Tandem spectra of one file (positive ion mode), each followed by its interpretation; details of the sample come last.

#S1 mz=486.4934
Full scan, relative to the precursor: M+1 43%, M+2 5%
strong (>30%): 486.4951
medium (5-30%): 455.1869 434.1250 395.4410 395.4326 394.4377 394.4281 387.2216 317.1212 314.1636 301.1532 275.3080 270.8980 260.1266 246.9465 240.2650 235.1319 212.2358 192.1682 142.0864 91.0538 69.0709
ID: Neutral losses: C3H9NO2 to 395.4326. Low-mass fragments fit 69.0709 C5H9+. No formula scored well. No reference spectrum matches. RT = 392 s CE 15.

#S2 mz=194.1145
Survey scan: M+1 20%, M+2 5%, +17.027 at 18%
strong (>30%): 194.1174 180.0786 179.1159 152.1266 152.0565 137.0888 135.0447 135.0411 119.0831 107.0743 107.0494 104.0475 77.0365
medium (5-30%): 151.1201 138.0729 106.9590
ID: Neutral losses: C3H9N to 135.0411, C2H5NO2 to 119.0831. No formula scored well. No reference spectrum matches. RT = 401 s CE 15.

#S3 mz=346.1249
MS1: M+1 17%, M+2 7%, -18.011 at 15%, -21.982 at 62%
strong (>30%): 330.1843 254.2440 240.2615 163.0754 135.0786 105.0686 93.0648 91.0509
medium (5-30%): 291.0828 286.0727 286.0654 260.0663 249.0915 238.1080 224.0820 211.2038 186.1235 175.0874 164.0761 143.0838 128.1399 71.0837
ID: Low-mass fragments fit 71.0837 C5H11+. No formula scored well. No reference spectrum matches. RT = 432 s CE 15.

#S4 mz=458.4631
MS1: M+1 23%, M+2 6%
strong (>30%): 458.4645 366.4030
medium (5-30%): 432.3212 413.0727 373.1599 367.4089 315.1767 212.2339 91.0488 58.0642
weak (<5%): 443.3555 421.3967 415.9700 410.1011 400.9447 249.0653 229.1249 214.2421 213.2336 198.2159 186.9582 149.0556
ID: Low-mass fragments fit 58.0642 C3H8N+. No formula scored well. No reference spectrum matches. RT = 393 s CE 15.

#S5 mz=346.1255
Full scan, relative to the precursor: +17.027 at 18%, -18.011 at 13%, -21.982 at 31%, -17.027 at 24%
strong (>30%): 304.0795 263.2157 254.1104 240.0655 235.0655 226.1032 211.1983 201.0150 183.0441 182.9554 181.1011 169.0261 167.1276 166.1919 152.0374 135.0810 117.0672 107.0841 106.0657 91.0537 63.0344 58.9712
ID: Neutral losses: C3H6 to 304.0795. No formula scored well. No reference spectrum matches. RT = 420 s CE 15.

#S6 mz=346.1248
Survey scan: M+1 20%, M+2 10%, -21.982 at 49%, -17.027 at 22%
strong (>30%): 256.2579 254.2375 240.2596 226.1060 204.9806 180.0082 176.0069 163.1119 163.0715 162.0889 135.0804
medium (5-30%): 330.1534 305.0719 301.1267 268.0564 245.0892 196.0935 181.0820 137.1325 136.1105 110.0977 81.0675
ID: Low-mass fragments fit 137.1325 C10H17+, 110.0977 C7H12N+. No formula scored well. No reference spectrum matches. RT = 389 s CE 15.

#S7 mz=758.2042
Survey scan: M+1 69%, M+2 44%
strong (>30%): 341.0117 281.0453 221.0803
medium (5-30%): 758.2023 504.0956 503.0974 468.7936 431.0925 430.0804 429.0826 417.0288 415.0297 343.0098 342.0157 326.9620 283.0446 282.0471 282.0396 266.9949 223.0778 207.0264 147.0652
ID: Tentative formulas, best first: C33H41ClNO17+ (96% of fragment height); C39H36NO15+ (96% of fragment height). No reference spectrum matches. RT = 432 s CE 15.

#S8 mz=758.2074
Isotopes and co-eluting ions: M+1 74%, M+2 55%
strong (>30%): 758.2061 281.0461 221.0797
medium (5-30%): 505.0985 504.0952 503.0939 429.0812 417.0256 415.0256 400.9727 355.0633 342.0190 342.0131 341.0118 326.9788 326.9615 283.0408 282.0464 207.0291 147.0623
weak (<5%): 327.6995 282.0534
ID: Tentative formulas, best first: C39H36NO15+ (94% of fragment height). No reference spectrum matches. RT = 387 s CE 15.

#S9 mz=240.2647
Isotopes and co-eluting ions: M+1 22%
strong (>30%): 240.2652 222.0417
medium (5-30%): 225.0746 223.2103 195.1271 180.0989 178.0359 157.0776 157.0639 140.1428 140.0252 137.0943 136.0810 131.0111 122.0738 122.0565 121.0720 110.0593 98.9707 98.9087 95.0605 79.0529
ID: No formula scored well. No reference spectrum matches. RT = 406 s CE 15.

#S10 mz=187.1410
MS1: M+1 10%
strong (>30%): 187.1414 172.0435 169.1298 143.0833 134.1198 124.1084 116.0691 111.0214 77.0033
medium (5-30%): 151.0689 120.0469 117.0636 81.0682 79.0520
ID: Neutral losses: H2O to 169.1298. Low-mass fragments fit 117.0636 C4H9N2O2+, 116.0691 C5H10NO2+. No formula scored well. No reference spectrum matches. RT = 420 s CE 15.

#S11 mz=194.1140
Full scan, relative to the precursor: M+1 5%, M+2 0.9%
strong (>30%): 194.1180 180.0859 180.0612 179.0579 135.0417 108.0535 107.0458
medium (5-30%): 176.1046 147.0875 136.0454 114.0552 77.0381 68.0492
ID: Neutral losses: H2O to 176.1046, C3H9N to 135.0417. Low-mass fragments fit 114.0552 C5H8NO2+. No formula scored well. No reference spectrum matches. RT = 391 s CE 15.

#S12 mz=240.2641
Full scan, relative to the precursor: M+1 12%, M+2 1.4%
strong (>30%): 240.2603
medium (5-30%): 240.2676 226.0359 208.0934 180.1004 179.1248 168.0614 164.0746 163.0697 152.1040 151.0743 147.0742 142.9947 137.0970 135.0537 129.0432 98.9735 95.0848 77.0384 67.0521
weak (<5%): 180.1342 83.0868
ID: No formula scored well. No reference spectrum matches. RT = 419 s CE 15.

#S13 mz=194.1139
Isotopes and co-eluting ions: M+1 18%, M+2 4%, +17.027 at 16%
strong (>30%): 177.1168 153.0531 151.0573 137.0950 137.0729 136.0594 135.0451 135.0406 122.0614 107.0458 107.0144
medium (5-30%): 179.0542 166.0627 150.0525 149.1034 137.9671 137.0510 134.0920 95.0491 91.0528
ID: Neutral losses: C3H9N to 135.0406, C2H4O2 to 134.0920. No formula scored well. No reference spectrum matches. RT = 433 s CE 15.

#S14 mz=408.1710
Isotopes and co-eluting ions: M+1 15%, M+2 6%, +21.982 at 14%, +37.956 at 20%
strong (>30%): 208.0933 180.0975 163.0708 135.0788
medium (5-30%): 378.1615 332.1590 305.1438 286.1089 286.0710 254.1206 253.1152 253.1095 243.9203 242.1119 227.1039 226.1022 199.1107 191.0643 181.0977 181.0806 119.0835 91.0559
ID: Neutral losses: CH2O to 378.1615. No formula scored well. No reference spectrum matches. RT = 435 s CE 15.

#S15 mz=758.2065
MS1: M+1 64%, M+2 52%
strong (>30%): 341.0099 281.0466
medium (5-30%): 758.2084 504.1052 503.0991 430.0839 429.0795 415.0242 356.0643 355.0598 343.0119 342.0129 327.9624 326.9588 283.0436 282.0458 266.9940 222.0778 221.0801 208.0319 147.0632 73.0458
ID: Tentative formulas, best first: C39H36NO15+ (94% of fragment height); C32H40NO20+ (97% of fragment height). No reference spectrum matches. RT = 378 s CE 15.

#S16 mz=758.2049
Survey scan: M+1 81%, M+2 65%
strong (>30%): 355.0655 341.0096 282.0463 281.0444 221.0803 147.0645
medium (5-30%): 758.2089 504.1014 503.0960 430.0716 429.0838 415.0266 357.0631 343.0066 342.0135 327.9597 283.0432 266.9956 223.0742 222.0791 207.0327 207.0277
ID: No formula scored well. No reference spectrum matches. RT = 421 s CE 15.

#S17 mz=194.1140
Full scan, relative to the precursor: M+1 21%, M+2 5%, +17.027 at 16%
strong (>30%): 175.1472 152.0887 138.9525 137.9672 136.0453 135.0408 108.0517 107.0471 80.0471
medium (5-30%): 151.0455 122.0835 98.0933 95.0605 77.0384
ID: Neutral losses: C3H9N to 135.0408. No formula scored well. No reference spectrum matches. RT = 422 s CE 15.

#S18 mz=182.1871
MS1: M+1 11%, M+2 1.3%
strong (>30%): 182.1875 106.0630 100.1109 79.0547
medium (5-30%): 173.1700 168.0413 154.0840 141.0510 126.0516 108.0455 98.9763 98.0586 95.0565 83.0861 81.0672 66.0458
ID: Low-mass fragments fit 100.1109 C6H14N+. No formula scored well. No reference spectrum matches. RT = 424 s CE 15.

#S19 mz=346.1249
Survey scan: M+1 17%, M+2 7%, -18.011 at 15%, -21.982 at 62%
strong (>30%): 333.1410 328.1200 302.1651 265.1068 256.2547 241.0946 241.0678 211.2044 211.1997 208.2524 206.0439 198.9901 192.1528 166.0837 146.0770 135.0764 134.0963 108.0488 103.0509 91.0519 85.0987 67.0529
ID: No formula scored well. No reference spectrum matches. RT = 433 s CE 15.

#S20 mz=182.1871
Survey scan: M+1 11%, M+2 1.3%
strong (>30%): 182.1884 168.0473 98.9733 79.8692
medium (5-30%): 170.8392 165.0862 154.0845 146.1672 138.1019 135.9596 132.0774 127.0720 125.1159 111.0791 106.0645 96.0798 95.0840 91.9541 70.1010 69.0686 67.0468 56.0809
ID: Neutral losses: 2 H2O to 146.1672. Low-mass fragments fit 69.0686 C5H9+. No formula scored well. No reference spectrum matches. RT = 424 s CE 15.

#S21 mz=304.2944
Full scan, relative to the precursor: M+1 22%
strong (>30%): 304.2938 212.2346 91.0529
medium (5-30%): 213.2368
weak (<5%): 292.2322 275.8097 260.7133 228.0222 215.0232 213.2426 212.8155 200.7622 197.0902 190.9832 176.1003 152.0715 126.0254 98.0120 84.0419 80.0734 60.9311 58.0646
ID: Low-mass fragments fit 58.0646 C3H8N+. Tentative formulas, best first: C16H38N3O2+ (44% of fragment height). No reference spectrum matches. RT = 393 s CE 15.

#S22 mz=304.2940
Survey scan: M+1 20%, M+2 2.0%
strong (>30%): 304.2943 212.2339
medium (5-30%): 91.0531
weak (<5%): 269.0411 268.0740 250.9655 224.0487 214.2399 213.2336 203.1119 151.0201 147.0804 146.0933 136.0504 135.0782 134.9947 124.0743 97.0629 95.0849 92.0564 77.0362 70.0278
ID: Tentative formulas, best first: C16H38N3O2+ (76% of fragment height). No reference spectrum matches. RT = 425 s CE 15.

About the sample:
Acquired on: Waters SYNAPT G2-S
